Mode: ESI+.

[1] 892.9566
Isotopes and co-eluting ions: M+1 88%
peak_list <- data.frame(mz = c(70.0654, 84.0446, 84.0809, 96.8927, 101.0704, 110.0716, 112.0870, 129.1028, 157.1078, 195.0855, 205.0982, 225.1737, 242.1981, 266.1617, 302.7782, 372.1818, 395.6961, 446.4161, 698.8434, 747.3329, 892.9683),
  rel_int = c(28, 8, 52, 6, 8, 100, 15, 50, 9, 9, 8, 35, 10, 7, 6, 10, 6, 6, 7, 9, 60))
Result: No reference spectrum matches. No confident formula. By mass alone: 129.1028 C6H13N2O+, 112.0870 C5H10N3+, 110.0716 C5H8N3+, 101.0704 C4H9N2O+, 84.0809 C5H10N+, 84.0446 C4H6NO+, 70.0654 C4H8N+. Possible markers: 110.0716 (histidine immonium), 84.0809 (lysine or pipecolate immonium), 70.0654 (proline immonium). Retention time: 245 s. CE 32.

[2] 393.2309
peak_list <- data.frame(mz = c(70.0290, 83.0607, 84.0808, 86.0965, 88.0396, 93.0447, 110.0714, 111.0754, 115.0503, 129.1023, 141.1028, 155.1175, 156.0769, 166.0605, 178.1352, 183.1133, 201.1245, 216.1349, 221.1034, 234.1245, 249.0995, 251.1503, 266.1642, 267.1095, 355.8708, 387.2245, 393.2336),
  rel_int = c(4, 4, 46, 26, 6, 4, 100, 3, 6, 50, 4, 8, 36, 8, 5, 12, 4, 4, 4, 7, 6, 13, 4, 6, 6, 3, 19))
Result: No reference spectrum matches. No confident formula. By mass alone: 156.0769 C6H10N3O2+, 129.1023 C6H13N2O+, 115.0503 C4H7N2O2+, 110.0714 C5H8N3+, 88.0396 C3H6NO2+, 86.0965 C5H12N+, 84.0808 C5H10N+. Possible markers: 110.0714 (histidine immonium), 86.0965 (leucine or isoleucine immonium), 84.0808 (lysine or pipecolate immonium). The spectrum may be mixed. Retention time: 245 s. CE 32.

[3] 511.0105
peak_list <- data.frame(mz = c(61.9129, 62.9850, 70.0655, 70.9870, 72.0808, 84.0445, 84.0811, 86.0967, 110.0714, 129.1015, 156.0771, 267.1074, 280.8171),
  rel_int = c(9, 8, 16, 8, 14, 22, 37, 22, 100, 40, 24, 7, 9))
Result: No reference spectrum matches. No confident formula. By mass alone: 156.0771 C6H10N3O2+, 110.0714 C5H8N3+, 86.0967 C5H12N+, 84.0811 C5H10N+, 84.0445 C4H6NO+, 72.0808 C4H10N+, 70.0655 C4H8N+. Possible markers: 110.0714 (histidine immonium), 86.0967 (leucine or isoleucine immonium), 84.0811 (lysine or pipecolate immonium). Retention time: 245 s. CE 32.

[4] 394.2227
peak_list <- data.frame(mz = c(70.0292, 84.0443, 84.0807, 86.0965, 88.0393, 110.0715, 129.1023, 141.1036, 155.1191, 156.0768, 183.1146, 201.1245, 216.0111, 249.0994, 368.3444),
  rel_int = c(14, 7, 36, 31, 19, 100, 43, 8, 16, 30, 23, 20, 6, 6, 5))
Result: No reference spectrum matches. No confident formula. By mass alone: 156.0768 C6H10N3O2+, 129.1023 C6H13N2O+, 110.0715 C5H8N3+, 88.0393 C3H6NO2+, 86.0965 C5H12N+, 84.0807 C5H10N+, 84.0443 C4H6NO+, 70.0292 C3H4NO+. Possible markers: 110.0715 (histidine immonium), 86.0965 (leucine or isoleucine immonium), 84.0807 (lysine or pipecolate immonium). The spectrum may be mixed. Retention time: 246 s. CE 32.

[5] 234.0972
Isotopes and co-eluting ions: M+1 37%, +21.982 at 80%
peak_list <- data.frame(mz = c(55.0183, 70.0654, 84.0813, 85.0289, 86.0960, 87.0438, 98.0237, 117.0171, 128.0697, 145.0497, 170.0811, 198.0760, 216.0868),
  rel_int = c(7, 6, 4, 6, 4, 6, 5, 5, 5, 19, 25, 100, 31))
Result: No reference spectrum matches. No confident formula. Precursor loses H2O to 216.0868, 2 H2O to 198.0760, CH2O2 + H2O to 170.0811. By mass alone: 170.0811 C8H12NO3+, 145.0497 C6H9O4+, 98.0237 C4H4NO2+, 87.0438 C4H7O2+, 85.0289 C4H5O2+, 70.0654 C4H8N+, 55.0183 C3H3O+. Retention time: 247 s. CE 32.

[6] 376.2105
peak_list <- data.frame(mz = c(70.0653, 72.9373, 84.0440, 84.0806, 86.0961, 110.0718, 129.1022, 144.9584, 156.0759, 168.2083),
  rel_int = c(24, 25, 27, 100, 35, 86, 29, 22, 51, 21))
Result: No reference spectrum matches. No confident formula. By mass alone: 129.1022 C6H13N2O+, 86.0961 C5H12N+, 84.0806 C5H10N+, 84.0440 C4H6NO+, 70.0653 C4H8N+. Possible markers: 86.0961 (leucine or isoleucine immonium), 84.0806 (lysine or pipecolate immonium), 84.0440 (glutamate or glutamine fragment). The spectrum may be mixed. Retention time: 247 s. CE 32.

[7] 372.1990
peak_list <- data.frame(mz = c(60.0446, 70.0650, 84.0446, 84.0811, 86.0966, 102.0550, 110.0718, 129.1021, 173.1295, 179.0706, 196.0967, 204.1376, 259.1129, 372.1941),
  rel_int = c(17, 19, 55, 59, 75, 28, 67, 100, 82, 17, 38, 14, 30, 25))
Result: Best ion formula, uncertain: C14H26N7O5+. This ion alone may not settle the call. The spectrum may be mixed. Retention time: 248 s. CE 32.
Assigned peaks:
- 60.0446 C2H6NO+
- 70.0650 C4H8N+
- 84.0446 C4H6NO+
- 84.0811 C5H10N+
- 86.0966 C5H12N+
- 102.0550 C4H8NO2+
- 110.0718 C5H8N3+
- 129.1021 C6H13N2O+
- 173.1295 C8H17N2O2+ (loss of C6H9N5O3)
- 196.0967 C10H14NO3+ (loss of C4H12N6O2)

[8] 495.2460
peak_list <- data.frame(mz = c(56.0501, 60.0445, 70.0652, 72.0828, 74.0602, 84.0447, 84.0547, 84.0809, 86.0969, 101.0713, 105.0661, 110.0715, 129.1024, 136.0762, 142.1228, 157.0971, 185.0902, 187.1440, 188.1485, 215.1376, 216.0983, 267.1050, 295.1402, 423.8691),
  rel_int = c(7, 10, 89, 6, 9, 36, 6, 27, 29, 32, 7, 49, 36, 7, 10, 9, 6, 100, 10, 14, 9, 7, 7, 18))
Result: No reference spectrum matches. No confident formula. By mass alone: 157.0971 C7H13N2O2+, 142.1228 C8H16NO+, 136.0762 C8H10NO+, 129.1024 C6H13N2O+, 110.0715 C5H8N3+, 105.0661 C3H9N2O2+, 101.0713 C4H9N2O+, 86.0969 C5H12N+, 84.0809 C5H10N+, 84.0447 C4H6NO+, 74.0602 C3H8NO+, 70.0652 C4H8N+, 60.0445 C2H6NO+, 56.0501 C3H6N+. Possible markers: 110.0715 (histidine immonium), 86.0969 (leucine or isoleucine immonium), 84.0809 (lysine or pipecolate immonium). The spectrum may be mixed. Retention time: 254 s. CE 32.

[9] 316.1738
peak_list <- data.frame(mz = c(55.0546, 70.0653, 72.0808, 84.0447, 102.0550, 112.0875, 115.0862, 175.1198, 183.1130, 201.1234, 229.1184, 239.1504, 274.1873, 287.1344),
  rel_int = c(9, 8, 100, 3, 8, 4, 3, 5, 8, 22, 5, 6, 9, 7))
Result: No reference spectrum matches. Tentative formulas, best first: C19H26NOS+ (41% of fragment height). By mass alone: 102.0550 C4H8NO2+, 72.0808 C4H10N+, 70.0653 C4H8N+, 55.0546 C4H7+. Retention time: 261 s. CE 32.

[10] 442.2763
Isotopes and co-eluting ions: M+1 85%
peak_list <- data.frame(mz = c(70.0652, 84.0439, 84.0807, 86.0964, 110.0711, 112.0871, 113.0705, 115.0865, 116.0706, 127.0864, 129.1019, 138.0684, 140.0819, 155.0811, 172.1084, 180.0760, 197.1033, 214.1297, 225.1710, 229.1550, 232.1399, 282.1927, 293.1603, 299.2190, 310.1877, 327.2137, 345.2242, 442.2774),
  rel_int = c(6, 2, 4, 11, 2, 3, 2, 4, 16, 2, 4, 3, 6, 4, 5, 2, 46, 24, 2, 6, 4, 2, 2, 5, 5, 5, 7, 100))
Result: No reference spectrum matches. No confident formula. By mass alone: 172.1084 C7H14N3O2+, 140.0819 C6H10N3O+, 129.1019 C6H13N2O+, 127.0864 C6H11N2O+, 116.0706 C5H10NO2+, 115.0865 C5H11N2O+, 112.0871 C5H10N3+, 110.0711 C5H8N3+, 86.0964 C5H12N+, 84.0807 C5H10N+, 70.0652 C4H8N+. Possible markers: 86.0964 (leucine or isoleucine immonium). Retention time: 264 s. CE 32.

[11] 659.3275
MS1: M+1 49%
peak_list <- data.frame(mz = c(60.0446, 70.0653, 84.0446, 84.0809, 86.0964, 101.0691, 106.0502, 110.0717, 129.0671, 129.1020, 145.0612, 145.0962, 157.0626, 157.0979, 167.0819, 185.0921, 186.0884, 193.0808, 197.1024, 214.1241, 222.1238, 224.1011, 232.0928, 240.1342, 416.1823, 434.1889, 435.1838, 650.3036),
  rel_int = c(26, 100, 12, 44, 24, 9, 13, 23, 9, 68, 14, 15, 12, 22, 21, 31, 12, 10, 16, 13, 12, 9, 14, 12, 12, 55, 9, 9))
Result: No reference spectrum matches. No confident formula. By mass alone: 167.0819 C8H11N2O2+, 145.0612 C5H9N2O3+, 129.1020 C6H13N2O+, 110.0717 C5H8N3+, 106.0502 C3H8NO3+, 86.0964 C5H12N+, 84.0809 C5H10N+, 84.0446 C4H6NO+, 70.0653 C4H8N+, 60.0446 C2H6NO+. Possible markers: 110.0717 (histidine immonium), 86.0964 (leucine or isoleucine immonium), 84.0809 (lysine or pipecolate immonium). Retention time: 265 s. CE 32.

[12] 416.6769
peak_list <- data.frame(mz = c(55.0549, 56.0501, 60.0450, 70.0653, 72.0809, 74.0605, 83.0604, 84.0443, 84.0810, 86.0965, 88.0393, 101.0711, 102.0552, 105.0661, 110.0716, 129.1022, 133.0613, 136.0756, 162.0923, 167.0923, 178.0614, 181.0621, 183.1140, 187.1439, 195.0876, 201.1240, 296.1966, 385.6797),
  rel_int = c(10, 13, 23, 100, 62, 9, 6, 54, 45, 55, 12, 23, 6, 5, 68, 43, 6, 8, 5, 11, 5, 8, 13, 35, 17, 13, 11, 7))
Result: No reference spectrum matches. No confident formula. By mass alone: 136.0756 C8H10NO+, 129.1022 C6H13N2O+, 110.0716 C5H8N3+, 105.0661 C3H9N2O2+, 102.0552 C4H8NO2+, 101.0711 C4H9N2O+, 88.0393 C3H6NO2+, 86.0965 C5H12N+, 84.0810 C5H10N+, 84.0443 C4H6NO+, 83.0604 C4H7N2+, 74.0605 C3H8NO+, 72.0809 C4H10N+, 70.0653 C4H8N+, 60.0450 C2H6NO+, 56.0501 C3H6N+, 55.0549 C4H7+. Possible markers: 110.0716 (histidine immonium), 86.0965 (leucine or isoleucine immonium), 84.0810 (lysine or pipecolate immonium). The spectrum may be mixed. Retention time: 266 s. CE 32.

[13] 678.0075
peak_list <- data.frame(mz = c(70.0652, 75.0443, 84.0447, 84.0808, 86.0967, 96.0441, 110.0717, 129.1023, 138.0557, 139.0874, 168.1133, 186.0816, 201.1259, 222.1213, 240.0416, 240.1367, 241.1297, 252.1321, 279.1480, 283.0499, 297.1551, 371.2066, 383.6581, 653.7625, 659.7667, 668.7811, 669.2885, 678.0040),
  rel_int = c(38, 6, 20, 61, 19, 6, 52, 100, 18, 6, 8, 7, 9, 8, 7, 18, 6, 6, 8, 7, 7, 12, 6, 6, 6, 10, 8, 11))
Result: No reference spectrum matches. No confident formula. By mass alone: 168.1133 C8H14N3O+, 129.1023 C6H13N2O+, 110.0717 C5H8N3+, 96.0441 C5H6NO+, 86.0967 C5H12N+, 84.0808 C5H10N+, 84.0447 C4H6NO+, 75.0443 C3H7O2+, 70.0652 C4H8N+. Possible markers: 110.0717 (histidine immonium), 86.0967 (leucine or isoleucine immonium), 84.0808 (lysine or pipecolate immonium). The spectrum may be mixed. Retention time: 269 s. CE 32.

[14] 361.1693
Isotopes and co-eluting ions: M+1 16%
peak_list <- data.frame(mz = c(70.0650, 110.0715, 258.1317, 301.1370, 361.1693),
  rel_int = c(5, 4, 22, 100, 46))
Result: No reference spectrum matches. Tentative formulas, best first: C18H25N4O2S+ (85% of fragment height). If right, neutral C18H24N4O2S, [M+H]+. Assuming C18H25N4O2S+: fragment formulas: 301.1370 C17H21N2OS+, 258.1317 C16H20NS+, 70.0650 C4H8N+. Retention time: 274 s. CE 32.

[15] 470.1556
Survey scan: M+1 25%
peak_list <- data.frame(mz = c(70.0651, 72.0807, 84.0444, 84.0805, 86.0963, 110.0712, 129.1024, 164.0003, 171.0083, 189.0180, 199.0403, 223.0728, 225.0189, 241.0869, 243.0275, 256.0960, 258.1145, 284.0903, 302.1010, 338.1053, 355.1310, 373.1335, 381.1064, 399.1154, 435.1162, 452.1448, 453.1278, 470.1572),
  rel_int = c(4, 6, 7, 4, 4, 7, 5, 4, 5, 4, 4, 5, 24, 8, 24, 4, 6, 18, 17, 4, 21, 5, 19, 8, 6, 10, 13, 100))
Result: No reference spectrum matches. No confident formula. Precursor loses H2O to 452.1448. By mass alone: 129.1024 C6H13N2O+, 110.0712 C5H8N3+, 86.0963 C5H12N+, 84.0805 C5H10N+, 84.0444 C4H6NO+, 72.0807 C4H10N+, 70.0651 C4H8N+. Possible markers: 110.0712 (histidine immonium), 86.0963 (leucine or isoleucine immonium), 84.0805 (lysine or pipecolate immonium). Retention time: 278 s. CE 32.

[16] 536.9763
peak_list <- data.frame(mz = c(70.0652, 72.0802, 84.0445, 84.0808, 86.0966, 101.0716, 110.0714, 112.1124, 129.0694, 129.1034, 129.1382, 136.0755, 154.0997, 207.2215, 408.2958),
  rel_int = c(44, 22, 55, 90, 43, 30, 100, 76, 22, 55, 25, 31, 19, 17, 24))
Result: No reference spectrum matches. No confident formula. By mass alone: 136.0755 C8H10NO+, 129.1382 C7H17N2+, 129.0694 C10H9+, 112.1124 C7H14N+, 110.0714 C5H8N3+, 86.0966 C5H12N+, 84.0808 C5H10N+, 84.0445 C4H6NO+, 70.0652 C4H8N+. Possible markers: 136.0755 (tyrosine immonium), 110.0714 (histidine immonium), 86.0966 (leucine or isoleucine immonium). Retention time: 281 s. CE 32.

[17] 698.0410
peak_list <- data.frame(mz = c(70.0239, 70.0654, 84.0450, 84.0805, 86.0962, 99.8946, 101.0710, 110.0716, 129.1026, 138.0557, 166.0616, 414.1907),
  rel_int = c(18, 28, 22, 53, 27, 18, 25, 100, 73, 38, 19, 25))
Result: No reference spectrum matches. No confident formula. By mass alone: 129.1026 C6H13N2O+, 110.0716 C5H8N3+, 101.0710 C4H9N2O+, 86.0962 C5H12N+, 84.0805 C5H10N+, 84.0450 C4H6NO+, 70.0654 C4H8N+. Possible markers: 110.0716 (histidine immonium), 86.0962 (leucine or isoleucine immonium), 84.0805 (lysine or pipecolate immonium). The spectrum may be mixed. Retention time: 281 s. CE 32.

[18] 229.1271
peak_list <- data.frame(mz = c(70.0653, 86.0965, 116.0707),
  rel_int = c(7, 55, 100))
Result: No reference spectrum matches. No confident formula. By mass alone: 116.0707 C5H10NO2+, 70.0653 C4H8N+. The spectrum may be mixed. Retention time: 282 s. CE 32.

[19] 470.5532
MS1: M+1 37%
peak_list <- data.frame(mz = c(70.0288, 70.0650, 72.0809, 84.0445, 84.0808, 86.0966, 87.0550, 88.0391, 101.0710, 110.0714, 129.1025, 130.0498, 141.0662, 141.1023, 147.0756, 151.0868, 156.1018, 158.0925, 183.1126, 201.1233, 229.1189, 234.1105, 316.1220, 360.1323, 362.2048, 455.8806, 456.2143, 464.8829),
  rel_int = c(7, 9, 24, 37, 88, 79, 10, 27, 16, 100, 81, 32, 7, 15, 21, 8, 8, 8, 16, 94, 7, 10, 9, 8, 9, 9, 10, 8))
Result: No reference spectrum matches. No confident formula. By mass alone: 158.0925 C6H12N3O2+, 156.1018 C8H14NO2+, 151.0868 C8H11N2O+, 141.1023 C7H13N2O+, 141.0662 C6H9N2O2+, 130.0498 C5H8NO3+, 129.1025 C6H13N2O+, 110.0714 C5H8N3+, 101.0710 C4H9N2O+, 88.0391 C3H6NO2+, 87.0550 C3H7N2O+, 86.0966 C5H12N+, 84.0808 C5H10N+, 84.0445 C4H6NO+, 72.0809 C4H10N+, 70.0650 C4H8N+, 70.0288 C3H4NO+. Possible markers: 110.0714 (histidine immonium), 86.0966 (leucine or isoleucine immonium), 84.0808 (lysine or pipecolate immonium). Retention time: 283 s. CE 32.

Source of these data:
Mass spectrometer: Thermo Q Exactive HF-X Orbitrap
Study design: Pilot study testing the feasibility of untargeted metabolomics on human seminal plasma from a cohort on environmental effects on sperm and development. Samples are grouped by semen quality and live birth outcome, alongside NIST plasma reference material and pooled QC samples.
Run type: pooled QC
Sample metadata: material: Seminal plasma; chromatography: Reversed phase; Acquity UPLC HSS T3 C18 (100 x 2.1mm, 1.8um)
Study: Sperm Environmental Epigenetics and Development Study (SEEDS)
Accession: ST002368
